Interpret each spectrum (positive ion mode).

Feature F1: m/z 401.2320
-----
	91.0548 : 15 (C7H7+)
	137.0596 : 17 (C8H9O2+)
	145.1012 : 35 (C11H13+)
	147.1168 : 26 (C11H15+)
	173.0961 : 25 (C12H13O+)
	175.1118 : 19 (C12H15O+)
	191.1063 : 16 (C12H15O2+)
	193.1220 : 19 (C12H17O2+)
	383.2218 : 97 (C24H31O4+ (H2O lost))
	401.2327 : 100 (C24H33O5+ precursor)
-----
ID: Ion C24H33O5+, likely [M+H]+ of C24H32O5; structure open. This scan alone may not settle the call. Confidence 0.76. Elutes at 537 s.

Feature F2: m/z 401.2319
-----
	91.0547 : 26 (C7H7+)
	137.0598 : 21 (C8H9O2+)
	145.1012 : 44 (C11H13+)
	147.1168 : 38 (C11H15+)
	173.0961 : 25 (C12H13O+)
	175.1117 : 25 (C12H15O+)
	191.1064 : 15 (C12H15O2+)
	193.1223 : 33 (C12H17O2+)
	383.2211 : 42
	401.2319 : 100 (C24H33O5+ precursor)
-----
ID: Ion C24H33O5+, likely [M+H]+ of C24H32O5; structure open. Confidence 0.82. Elutes at 543 s.

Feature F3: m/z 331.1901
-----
	81.0704 : 18 (C6H9+)
	98.9846 : 46
	119.0856 : 16 (C9H11+)
	159.1167 : 15 (C12H15+)
	267.1743 : 17 (C19H23O+ (CH2O2 + H2O lost))
	285.1847 : 34 (C19H25O2+ (CH2O2 lost))
	295.1685 : 17
	301.1802 : 20 (C19H25O3+ (CH2O lost))
	313.1801 : 40 (C20H25O3+ (H2O lost))
	331.1898 : 100 (C20H27O4+ precursor)
-----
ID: Ion formula C20H27O4+; adduct and structure open. Confidence 1.00. Elutes at 546 s.

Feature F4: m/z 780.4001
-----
	101.0601 : 9 (C5H9O2+)
	111.0443 : 22 (C6H7O2+)
	129.0547 : 16 (C6H9O3+)
	155.0702 : 45 (C8H11O3+)
	173.0808 : 100 (C8H13O4+)
	201.1120 : 13 (C10H17O4+)
	245.1381 : 12 (C12H21O5+)
	345.1541 : 18 (C16H25O8+)
	373.1855 : 21 (C18H29O8+)
	545.2595 : 8 (C26H41O12+)
-----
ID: Ion C36H62NO17+, likely [M+NH4]+ of C36H58O17; structure open. Confidence 0.81. Elutes at 552 s.

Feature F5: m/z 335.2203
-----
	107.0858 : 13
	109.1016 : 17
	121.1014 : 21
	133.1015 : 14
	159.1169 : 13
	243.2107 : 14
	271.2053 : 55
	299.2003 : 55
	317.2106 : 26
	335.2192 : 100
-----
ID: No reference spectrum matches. No confident formula. Mass differences fit H2O to 317.2106, 2 H2O to 299.2003, CH2O2 + H2O to 271.2053. By mass alone: 159.1169 C12H15+, 133.1015 C10H13+, 121.1014 C9H13+, 109.1016 C8H13+, 107.0858 C8H11+. Elutes at 555 s.

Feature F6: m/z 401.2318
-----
	95.0858 : 22 (C7H11+)
	107.0857 : 20 (C8H11+)
	119.0856 : 20 (C9H11+)
	121.1012 : 18 (C9H13+)
	133.1015 : 17 (C10H13+)
	147.1168 : 21 (C11H15+)
	175.1123 : 16 (C12H15O+)
	337.2162 : 17 (C23H29O2+ (CH2O2 + H2O lost))
	383.2175 : 24
	401.2315 : 100 (C24H33O5+ precursor)
-----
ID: Ion formula C24H33O5+; adduct and structure open. Confidence 0.99. Elutes at 559 s.
Candidates, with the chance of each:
  CC(C)C1=CC23CCC4C(C)(C(=O)O)CCCC4(C)C2CC1C(C(=O)O)C3C(=O)O as [M+H-H2O]+ 0.30
  CC(C)C1=CC23CCC4C(C)(C(=O)O)CCCC4(C)C2CC1C1C(=O)OC(=O)C13 as [M+H]+ 0.04
  LucidoneB, CC(=O)C1CC(=O)C2(C)C3=C(C(=O)CC12C)C1(C)CCC(=O)C(C)(C)C1CC3O as [M+H]+ 0.04
  none of these 0.62

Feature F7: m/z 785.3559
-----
	111.0446 : 3 (C6H7O2+)
	129.0550 : 2 (C6H9O3+)
	155.0707 : 5 (C8H11O3+)
	173.0818 : 3 (C8H13O4+)
	423.1967 : 2 (C29H27O3+)
	569.2557 : 14
	595.2748 : 8
	613.2827 : 13 (C28H46NaO13+)
	639.3004 : 8 (C30H48NaO13+)
	785.3563 : 100 (C36H58NaO17+ precursor)
-----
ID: Ion C36H58NaO17+, likely [M+Na]+ of C36H58O17; structure open. Another ion of the same compound would help confirm this. Confidence 0.75. Elutes at 560 s.

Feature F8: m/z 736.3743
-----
	101.0602 : 17 (C5H9O2+)
	111.0443 : 40 (C6H7O2+)
	129.0547 : 34 (C6H9O3+)
	147.0655 : 16 (C6H11O4+)
	155.0700 : 37 (C8H11O3+)
	173.0809 : 100 (C8H13O4+)
	183.1010 : 19 (C10H15O3+)
	201.1122 : 63 (C10H17O4+)
	373.1857 : 27 (C18H29O8+)
	573.2900 : 19 (C28H45O12+)
-----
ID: Ion C34H58NO16+, likely [M+NH4]+ of C34H54O16; structure open. Likely class: Carboxylic acids and derivatives. Confidence 0.90. Elutes at 561 s.

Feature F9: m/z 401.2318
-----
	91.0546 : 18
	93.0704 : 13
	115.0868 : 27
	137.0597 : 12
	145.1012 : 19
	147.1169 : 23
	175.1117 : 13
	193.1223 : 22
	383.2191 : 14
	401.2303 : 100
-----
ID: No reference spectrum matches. No confident formula. By mass alone: 147.1169 C11H15+, 145.1012 C11H13+, 115.0868 C5H11N2O+, 93.0704 C7H9+, 91.0546 C7H7+. Elutes at 577 s.

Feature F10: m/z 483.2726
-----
	81.0704 : 22 (C6H9+)
	93.0703 : 10 (C7H9+)
	95.0861 : 17 (C7H11+)
	107.0858 : 15 (C8H11+)
	109.1012 : 9 (C8H13+)
	119.0859 : 9 (C9H11+)
	121.1014 : 16 (C9H13+)
	123.1170 : 9 (C9H15+)
	135.1168 : 11 (C10H15+)
	311.2578 : 100 (C19H35O3+)
-----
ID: Ion C22H44O9P+, likely [M+H]+ of C22H43O9P; structure open. Likely class: Glycerophospholipids. Confidence 0.93. Elutes at 582 s.

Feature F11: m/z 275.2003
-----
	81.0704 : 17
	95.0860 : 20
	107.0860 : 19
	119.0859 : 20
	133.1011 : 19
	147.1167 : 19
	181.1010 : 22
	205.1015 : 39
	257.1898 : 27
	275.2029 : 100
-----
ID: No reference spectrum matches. No confident formula. Mass differences fit H2O to 257.1898. By mass alone: 147.1167 C11H15+, 133.1011 C10H13+, 119.0859 C9H11+, 107.0860 C8H11+, 95.0860 C7H11+, 81.0704 C6H9+. Elutes at 587 s.

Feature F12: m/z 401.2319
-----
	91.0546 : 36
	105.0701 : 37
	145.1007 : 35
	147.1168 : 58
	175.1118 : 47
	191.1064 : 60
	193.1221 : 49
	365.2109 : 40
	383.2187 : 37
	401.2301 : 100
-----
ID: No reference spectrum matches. No confident formula. Mass differences fit 2 H2O to 365.2109. By mass alone: 147.1168 C11H15+, 105.0701 C8H9+, 91.0546 C7H7+. Elutes at 589 s.

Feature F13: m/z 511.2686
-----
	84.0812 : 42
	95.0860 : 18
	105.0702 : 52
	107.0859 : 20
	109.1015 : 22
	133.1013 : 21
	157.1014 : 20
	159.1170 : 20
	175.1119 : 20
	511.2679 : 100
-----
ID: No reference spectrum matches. No confident formula. By mass alone: 159.1170 C12H15+, 157.1014 C12H13+, 133.1013 C10H13+, 109.1015 C8H13+, 107.0859 C8H11+, 105.0702 C8H9+, 95.0860 C7H11+, 84.0812 C5H10N+. Elutes at 592 s.

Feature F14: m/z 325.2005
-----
	111.0441 : 6 (C6H7O2+)
	153.0542 : 9 (C8H9O3+)
	181.0490 : 5 (C9H9O4+)
	181.1218 : 3
	191.1062 : 6 (C12H15O2+)
	209.1167 : 100 (C12H17O3+)
	219.1010 : 3
	237.1115 : 77
	269.1375 : 13
	293.1739 : 5
-----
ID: Ion C18H29O5+, likely [M+H]+ of C18H28O5; structure open. Confidence 0.84. Elutes at 595 s.

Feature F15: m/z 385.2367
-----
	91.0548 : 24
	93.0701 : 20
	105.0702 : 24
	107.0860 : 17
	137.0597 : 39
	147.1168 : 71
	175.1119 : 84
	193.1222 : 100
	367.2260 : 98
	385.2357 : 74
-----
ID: Possibly a dimer of the ion at 193.1222. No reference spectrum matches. No confident formula. Mass differences fit H2O to 367.2260. By mass alone: 147.1168 C11H15+, 107.0860 C8H11+, 105.0702 C8H9+, 93.0701 C7H9+, 91.0548 C7H7+. Elutes at 618 s.

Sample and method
Source given for the study: environmental samples
Instrument: Q Exactive
Preparation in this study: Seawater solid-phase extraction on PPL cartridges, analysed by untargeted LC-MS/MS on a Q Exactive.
Extract: PPL solid-phase extraction
Material: coastal sea water DOM
Title: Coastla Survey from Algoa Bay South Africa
